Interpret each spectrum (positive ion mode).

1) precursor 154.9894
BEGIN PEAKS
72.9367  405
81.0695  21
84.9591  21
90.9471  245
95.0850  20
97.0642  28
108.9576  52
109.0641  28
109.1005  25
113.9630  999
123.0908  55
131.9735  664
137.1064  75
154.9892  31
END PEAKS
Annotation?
Reads as inorganic or metal-containing ion. Eluted at 111 s.

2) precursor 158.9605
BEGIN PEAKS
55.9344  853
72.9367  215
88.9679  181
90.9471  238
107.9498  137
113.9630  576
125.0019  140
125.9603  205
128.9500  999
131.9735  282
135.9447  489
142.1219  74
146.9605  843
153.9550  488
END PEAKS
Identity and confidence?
Reads as inorganic or metal-containing ion. Eluted at 111 s.

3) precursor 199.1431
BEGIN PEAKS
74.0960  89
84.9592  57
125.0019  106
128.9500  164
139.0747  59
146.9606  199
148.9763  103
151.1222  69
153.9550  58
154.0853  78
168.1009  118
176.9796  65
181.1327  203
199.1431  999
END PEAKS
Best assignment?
Tentative composition C10H19N2O2+. A better scan would help confirm this. Eluted at 112 s.

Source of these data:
Listed for the study as a whole: environmental samples, Synechococcus
MS platform: Q Exactive Plus
Preparation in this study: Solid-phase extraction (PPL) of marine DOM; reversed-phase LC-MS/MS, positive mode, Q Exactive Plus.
Run details: method: positive mode MS2, Q Exactive Plus; material: algal extract
Study: DOM Inter-Laboratory-LCMS-2021-Lab030
MassIVE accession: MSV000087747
